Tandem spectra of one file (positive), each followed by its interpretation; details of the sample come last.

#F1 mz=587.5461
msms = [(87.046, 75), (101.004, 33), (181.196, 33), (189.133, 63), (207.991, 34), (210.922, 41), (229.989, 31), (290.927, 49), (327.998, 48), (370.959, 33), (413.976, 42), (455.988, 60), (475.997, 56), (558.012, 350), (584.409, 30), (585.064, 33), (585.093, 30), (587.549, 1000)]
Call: Tentative composition C36H72N2NaO2+. This ion alone may not settle the call. Observed at 8.9 min.

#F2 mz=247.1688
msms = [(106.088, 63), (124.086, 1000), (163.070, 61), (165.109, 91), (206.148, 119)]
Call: Tentative composition C16H23O2+. This scan alone may not settle the call. Some main peaks are unassigned, so the spectrum may be mixed. Observed at 9.2 min.

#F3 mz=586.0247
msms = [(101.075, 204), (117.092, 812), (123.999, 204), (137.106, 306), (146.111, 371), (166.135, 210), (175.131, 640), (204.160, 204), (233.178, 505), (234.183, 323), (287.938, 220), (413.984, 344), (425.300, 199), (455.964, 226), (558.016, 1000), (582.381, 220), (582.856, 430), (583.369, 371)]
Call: Fragments with one fitting formula: 117.092 C6H13O2+. Observed at 9.2 min.

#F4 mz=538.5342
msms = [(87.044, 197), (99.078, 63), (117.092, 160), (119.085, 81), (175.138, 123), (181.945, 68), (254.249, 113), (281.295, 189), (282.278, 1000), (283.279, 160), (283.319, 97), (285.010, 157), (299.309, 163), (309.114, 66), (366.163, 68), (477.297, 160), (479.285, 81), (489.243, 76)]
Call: Fragments with one fitting formula: 119.085 C9H11+, 87.044 C4H7O2+. Observed at 8.9 min.

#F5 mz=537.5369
msms = [(87.042, 126), (117.091, 162, "C6H13O2+"), (181.953, 69), (224.869, 77), (251.054, 135), (281.295, 349, "C18H37N2+"), (282.280, 1000, "C18H36NO+"), (283.028, 80), (283.278, 214), (284.989, 69), (299.301, 247), (300.297, 96), (364.193, 85), (371.098, 99), (425.785, 74), (478.307, 110), (518.876, 82), (537.538, 467, "precursor")]
Call: Tentative composition C34H69N2O2+. Likely class: Fatty Acyls. Observed at 9.0 min.
Candidates for C34H68N2O2 [M+H]+, with the chance of each: N-[2-(hexadecanoylamino)ethyl]hexadecanamide, CCCCCCCCCCCCCCCC(=O)NCCNC(=O)CCCCCCCCCCCCCCC 39% | not listed 61%

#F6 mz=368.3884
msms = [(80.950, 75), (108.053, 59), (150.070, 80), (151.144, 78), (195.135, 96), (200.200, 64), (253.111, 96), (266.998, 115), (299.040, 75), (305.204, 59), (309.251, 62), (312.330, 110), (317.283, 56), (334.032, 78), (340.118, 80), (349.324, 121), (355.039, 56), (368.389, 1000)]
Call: Tentative composition C24H50NO+. This scan alone may not settle the call. Observed at 9.2 min.

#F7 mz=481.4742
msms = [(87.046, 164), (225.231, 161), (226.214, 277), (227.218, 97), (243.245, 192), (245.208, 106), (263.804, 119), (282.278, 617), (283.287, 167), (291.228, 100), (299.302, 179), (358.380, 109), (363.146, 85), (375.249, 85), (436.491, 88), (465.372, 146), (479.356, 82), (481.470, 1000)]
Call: Tentative composition C30H61N2O2+. This scan alone may not settle the call. Observed at 9.1 min.

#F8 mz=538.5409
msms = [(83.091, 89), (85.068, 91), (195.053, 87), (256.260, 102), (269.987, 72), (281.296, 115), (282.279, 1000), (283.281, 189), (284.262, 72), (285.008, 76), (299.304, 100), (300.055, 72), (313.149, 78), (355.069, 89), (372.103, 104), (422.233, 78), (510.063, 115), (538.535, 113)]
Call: Tentative composition C34H69N2O2+. What was isolated is the M+1 isotope of that ion. Observed at 9.0 min.

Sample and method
Acquired on: maXis
Study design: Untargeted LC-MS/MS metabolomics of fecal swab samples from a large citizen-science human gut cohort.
Run type: blank
Project: AmericanGut3K dataset
Keywords: Fecal
